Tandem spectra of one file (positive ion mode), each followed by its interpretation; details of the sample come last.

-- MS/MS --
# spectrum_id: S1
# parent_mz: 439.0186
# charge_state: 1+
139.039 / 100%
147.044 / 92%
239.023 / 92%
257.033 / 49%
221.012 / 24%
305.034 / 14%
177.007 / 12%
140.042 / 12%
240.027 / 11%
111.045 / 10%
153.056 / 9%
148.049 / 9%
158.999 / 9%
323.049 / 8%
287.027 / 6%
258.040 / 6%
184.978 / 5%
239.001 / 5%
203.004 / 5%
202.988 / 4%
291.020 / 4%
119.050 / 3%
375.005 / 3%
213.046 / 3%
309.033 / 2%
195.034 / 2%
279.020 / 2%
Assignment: Formula candidates: C11H17N2NaO11PS+ (score 0.33, explains 100%); C15H11N4O10S+ (score 0.25, explains 93%). RT = 113 s

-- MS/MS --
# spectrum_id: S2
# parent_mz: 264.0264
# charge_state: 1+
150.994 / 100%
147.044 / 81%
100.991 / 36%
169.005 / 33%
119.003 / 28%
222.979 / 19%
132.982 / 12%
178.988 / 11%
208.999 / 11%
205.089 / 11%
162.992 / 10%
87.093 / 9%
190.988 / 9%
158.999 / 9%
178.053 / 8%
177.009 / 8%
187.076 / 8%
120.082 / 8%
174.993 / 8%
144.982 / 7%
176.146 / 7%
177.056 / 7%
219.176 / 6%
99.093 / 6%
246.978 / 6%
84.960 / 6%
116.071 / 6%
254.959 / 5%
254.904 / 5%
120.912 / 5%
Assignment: Composition C10H11KNO5+; not identified further. Another ion of the same compound would help confirm this. RT = 113 s

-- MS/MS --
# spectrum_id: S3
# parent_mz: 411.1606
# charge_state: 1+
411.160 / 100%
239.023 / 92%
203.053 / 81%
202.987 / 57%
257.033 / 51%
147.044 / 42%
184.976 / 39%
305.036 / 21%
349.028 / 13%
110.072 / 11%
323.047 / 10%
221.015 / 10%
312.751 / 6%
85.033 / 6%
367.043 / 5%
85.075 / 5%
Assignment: Ion formula probably C18H28NaO9+. Some main peaks are unassigned, so the spectrum may be mixed. RT = 114 s

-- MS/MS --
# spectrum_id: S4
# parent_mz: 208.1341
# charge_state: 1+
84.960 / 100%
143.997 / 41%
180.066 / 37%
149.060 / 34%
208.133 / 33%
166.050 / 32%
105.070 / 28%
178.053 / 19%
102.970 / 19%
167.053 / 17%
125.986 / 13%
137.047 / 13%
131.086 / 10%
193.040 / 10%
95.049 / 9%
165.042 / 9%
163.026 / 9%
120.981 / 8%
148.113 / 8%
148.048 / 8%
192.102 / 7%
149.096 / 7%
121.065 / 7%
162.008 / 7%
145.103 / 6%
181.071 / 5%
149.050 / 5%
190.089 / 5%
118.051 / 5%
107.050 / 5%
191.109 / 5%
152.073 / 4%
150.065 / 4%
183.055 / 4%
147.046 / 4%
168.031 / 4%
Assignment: Ion formula probably C12H18NO2+. This spectrum alone may not be enough to confirm it. Some main peaks are unassigned, so the spectrum may be mixed. RT = 114 s

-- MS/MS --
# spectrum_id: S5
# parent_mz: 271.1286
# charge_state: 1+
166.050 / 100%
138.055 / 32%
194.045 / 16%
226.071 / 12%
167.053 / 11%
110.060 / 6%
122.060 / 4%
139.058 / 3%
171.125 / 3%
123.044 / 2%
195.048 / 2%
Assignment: Ion formula probably C12H19N2O5+. RT = 115 s.
Annotated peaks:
110.060: C6H8NO+
138.055: C7H8NO2+
166.050: C8H8NO3+
194.045: C9H8NO4+ (loss of C3H11NO)
226.071: C10H12NO5+ (loss of C2H7N)
Candidates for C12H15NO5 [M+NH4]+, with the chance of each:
0.11 CCOC1Oc2cc(OC)ccc2N(OC)C1=O (in silico)
0.89 none of these

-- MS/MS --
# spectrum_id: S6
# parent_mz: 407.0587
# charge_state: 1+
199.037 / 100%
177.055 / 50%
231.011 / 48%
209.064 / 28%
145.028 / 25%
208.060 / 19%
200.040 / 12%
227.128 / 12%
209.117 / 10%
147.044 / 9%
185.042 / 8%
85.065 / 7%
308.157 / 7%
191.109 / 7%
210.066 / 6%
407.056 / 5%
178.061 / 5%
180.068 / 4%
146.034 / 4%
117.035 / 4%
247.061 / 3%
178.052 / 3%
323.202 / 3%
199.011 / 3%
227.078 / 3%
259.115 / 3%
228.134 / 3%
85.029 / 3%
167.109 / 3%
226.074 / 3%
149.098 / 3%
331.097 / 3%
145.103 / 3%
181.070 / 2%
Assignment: [M+Na]+ of C16H16O11; a weak lead is 2-Feruloylhydroxycitric acid, COc1cc(C=CC(=O)OC(C(=O)O)C(O)(CC(=O)O)C(=O)O)ccc1O or something close to it. RT = 116 s.
Annotated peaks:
85.065: C5H9O+
145.028: C9H5O2+
147.044: C9H7O2+
177.055: C10H9O3+
185.042: C6H10NaO5+
199.037: C10H8NaO3+
231.011: C6H8NaO8+
407.056: C16H16NaO11+ precursor
Candidates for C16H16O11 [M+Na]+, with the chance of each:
0.38 2-Feruloylhydroxycitric acid, COc1cc(C=CC(=O)OC(C(=O)O)C(O)(CC(=O)O)C(=O)O)ccc1O
0.62 none of these

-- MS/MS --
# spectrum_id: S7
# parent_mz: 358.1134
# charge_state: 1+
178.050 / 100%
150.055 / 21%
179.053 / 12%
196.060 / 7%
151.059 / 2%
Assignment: Likely HMBOA + O-Hex, COc1ccc2c(c1)OC(OC1OC(CO)C(O)C(O)C1O)C(=O)N2 or a close isomer (C15H19NO9, [M+H]+). RT = 117 s.
Annotated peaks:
150.055: C8H8NO2+
178.050: C9H8NO3+
196.060: C9H10NO4+
Candidates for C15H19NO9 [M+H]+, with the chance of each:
0.75 HMBOA + O-Hex, COc1ccc2c(c1)OC(OC1OC(CO)C(O)C(O)C1O)C(=O)N2
0.03 COc1ccc2c(c1)OC(C1OC(CO)C(O)C(O)C1O)C(=O)N2O
0.22 none of these

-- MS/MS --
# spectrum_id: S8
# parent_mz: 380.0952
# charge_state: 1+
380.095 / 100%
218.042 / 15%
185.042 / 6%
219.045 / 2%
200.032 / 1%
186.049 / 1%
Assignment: Likely HMBOA + O-Hex, COc1ccc2c(c1)OC(OC1OC(CO)C(O)C(O)C1O)C(=O)N2 or a close isomer (C15H19NO9, [M+Na]+). RT = 118 s.
Annotated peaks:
185.042: C6H10NaO5+
200.032: C9H7NNaO3+
218.042: C9H9NNaO4+
380.095: C15H19NNaO9+ precursor
Candidates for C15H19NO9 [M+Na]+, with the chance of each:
0.70 HMBOA + O-Hex, COc1ccc2c(c1)OC(OC1OC(CO)C(O)C(O)C1O)C(=O)N2
0.08 cyclo-dopa 5-O-glucoside, O=C(O)C1Cc2cc(OC3OC(CO)C(O)C(O)C3O)c(O)cc2N1
0.03 O=C1Nc2ccc(CO)cc2OC1OC1OC(CO)C(O)C(O)C1O
0.19 none of these

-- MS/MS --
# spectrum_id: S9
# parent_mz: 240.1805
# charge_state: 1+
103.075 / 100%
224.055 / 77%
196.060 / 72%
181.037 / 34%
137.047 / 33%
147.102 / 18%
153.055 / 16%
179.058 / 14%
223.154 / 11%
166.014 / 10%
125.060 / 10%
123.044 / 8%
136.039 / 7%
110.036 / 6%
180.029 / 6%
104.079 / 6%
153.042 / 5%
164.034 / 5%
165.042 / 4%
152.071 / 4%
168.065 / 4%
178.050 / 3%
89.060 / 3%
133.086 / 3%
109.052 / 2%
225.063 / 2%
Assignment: Composition C10H26NO5+; not identified further. A better scan would help confirm this. Some main peaks are unassigned, so the spectrum may be mixed. RT = 118 s

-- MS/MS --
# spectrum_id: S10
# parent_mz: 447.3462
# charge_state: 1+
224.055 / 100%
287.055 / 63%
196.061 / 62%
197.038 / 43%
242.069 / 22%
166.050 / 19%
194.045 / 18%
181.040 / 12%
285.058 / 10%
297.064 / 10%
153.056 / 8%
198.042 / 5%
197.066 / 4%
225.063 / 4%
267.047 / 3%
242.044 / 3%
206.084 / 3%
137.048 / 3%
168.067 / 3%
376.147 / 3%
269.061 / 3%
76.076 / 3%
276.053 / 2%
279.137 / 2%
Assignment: Ion formula probably C28H47O4+. A better scan would help confirm this. Some main peaks are unassigned, so the spectrum may be mixed. RT = 119 s

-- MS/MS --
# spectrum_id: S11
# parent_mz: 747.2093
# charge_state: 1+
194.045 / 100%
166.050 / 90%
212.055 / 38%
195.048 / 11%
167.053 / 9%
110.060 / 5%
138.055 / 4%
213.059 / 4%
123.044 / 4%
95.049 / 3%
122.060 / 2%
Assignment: Ion formula probably C30H39N2O20+. Class: Organooxygen compounds. RT = 119 s.
Annotated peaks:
110.060: C6H8NO+
138.055: C7H8NO2+
166.050: C8H8NO3+
194.045: C9H8NO4+
212.055: C9H10NO5+
Candidates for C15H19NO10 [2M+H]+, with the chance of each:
0.30 DIMBOA + O-Hex, COc1ccc2c(c1)OC(OC1OC(CO)C(O)C(O)C1O)C(=O)N2O
0.70 none of these

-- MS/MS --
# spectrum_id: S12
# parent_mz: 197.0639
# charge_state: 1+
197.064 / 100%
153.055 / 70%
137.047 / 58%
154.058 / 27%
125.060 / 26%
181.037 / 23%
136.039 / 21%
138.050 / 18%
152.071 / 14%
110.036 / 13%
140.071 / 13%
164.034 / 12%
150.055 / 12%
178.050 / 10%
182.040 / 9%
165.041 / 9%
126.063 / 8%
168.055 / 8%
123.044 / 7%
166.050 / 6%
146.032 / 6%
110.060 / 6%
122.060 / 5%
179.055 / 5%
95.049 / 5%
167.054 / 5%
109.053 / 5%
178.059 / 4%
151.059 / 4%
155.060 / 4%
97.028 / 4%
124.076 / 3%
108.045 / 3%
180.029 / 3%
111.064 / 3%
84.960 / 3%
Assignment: Likely formula C9H9NO4 ([M+H]+, ion C9H10NO4+). The selected precursor is its M+1 isotope peak. RT = 121 s

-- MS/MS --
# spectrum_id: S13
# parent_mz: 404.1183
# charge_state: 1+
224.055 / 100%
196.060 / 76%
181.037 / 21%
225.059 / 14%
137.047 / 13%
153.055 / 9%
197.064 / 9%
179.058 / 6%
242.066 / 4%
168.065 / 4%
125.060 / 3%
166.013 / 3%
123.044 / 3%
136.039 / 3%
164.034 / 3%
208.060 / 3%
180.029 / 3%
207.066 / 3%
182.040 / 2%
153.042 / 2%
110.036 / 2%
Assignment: [M+H]+ of C16H21NO11; a weak lead is COc1ccc2c(c1OC)OC(OC1OC(CO)C(O)C(O)C1O)C(=O)N2O or something close to it. Class: Organooxygen compounds. RT = 121 s.
Annotated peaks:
137.047: C7H7NO2+•
153.055: C8H9O3+
181.037: C8H7NO4+•
196.060: C9H10NO4+
224.055: C10H10NO5+
242.066: C10H12NO6+
Candidates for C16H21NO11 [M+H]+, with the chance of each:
0.58 COc1ccc2c(c1OC)OC(OC1OC(CO)C(O)C(O)C1O)C(=O)N2O
0.03 COc1cc2c(cc1OC)N(O)C(=O)C(OC1OC(CO)C(O)C(O)C1O)O2 (in silico)
0.39 none of these

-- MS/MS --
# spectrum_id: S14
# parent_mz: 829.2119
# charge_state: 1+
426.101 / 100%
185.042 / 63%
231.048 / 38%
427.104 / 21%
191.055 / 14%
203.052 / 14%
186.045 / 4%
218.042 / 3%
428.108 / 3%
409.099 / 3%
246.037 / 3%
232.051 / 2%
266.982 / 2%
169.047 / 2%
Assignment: Ion formula probably C32H42N2NaO22+. Class: Organooxygen compounds. RT = 122 s.
Annotated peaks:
185.042: C6H10NaO5+
191.055: C7H11O6+
203.052: C6H12NaO6+
231.048: C7H12NaO7+
426.101: C16H21NNaO11+

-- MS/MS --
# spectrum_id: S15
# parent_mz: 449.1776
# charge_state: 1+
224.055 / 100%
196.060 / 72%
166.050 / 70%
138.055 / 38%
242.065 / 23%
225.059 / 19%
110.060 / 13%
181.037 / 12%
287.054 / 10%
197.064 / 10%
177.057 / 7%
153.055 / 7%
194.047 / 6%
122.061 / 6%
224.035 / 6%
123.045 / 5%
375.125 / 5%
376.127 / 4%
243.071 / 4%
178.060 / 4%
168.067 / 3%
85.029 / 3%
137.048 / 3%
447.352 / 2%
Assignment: Ion formula probably C18H29N2O11+. RT = 122 s.
Annotated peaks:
110.060: C6H8NO+
138.055: C7H8NO2+
153.055: C8H9O3+
166.050: C8H8NO3+
181.037: C8H7NO4+•
196.060: C9H10NO4+
224.055: C10H10NO5+
242.065: C10H12NO6+
287.054: C15H11O6+

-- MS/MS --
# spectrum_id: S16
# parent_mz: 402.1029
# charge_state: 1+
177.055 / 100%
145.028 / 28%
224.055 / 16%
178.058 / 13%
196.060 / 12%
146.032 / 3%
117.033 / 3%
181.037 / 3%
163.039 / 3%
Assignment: Likely formula C16H16O11 ([M+NH4]+, ion C16H20NO11+). RT = 123 s.
Annotated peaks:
145.028: C9H5O2+
177.055: C10H9O3+
196.060: C9H10NO4+
224.055: C10H10NO5+
Candidates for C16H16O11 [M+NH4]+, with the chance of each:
0.30 2-Feruloylhydroxycitric acid, COc1cc(C=CC(=O)OC(C(=O)O)C(O)(CC(=O)O)C(=O)O)ccc1O
0.70 none of these

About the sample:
Source: Zea mays with Bacillus subtilis
Acquired on: Q-Exactive
Preparation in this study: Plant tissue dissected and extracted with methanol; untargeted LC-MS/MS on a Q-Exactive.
Extract: methanol
Treatment: Bacillus subtilis inoculation
Material: corn plant tissue
Study: Corn-Bacillus Interaction V
Keywords: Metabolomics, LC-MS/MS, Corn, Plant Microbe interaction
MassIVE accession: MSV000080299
